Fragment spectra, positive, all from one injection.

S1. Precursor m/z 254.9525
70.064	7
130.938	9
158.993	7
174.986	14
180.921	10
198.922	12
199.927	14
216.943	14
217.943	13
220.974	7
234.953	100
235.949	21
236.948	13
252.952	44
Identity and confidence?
Likely inorganic or metal-containing ion. A better scan would help confirm this. (p = 0.64). Observed at 112 s.

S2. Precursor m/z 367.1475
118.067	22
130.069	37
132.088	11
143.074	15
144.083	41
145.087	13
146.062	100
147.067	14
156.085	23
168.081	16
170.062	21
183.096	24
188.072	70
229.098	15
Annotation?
Ion formula C17H23N2O7+; adduct and structure open. A better scan would help confirm this. Much of the strong signal is not assigned to this ion. Observed at 135 s.

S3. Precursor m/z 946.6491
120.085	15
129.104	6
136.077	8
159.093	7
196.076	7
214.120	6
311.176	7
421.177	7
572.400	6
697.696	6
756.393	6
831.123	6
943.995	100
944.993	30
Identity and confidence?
Best ion formula, uncertain: C54H92NO12+. Another ion of the same compound would help confirm this. Much of the strong signal is not assigned to this ion. Observed at 334 s.

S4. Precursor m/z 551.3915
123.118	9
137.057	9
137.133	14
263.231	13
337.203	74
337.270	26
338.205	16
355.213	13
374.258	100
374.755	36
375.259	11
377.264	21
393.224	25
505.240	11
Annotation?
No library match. No formula scored well. Small ions: 137.133 C10H17+, 123.118 C9H15+. Observed at 471 s.

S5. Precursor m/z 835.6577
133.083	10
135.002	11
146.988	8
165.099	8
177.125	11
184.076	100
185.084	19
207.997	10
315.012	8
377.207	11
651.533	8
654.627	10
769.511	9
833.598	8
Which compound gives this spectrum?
A weak lead: SM 44:5;O2, C49H91N2O6P, [M+H]+. A better scan would help confirm this. (p = 0.60). Observed at 586 s.
Peaks: 177.125 = C7H17N2O3+ | 184.076 = C12H10NO+

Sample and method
Organism: Mus musculus
MS platform: maXis 4G
Sample metadata: material: liver; treatment: PLT bile acid gavage; extract: methanol-water (7:3)
Project: Bile acids gavage experiment
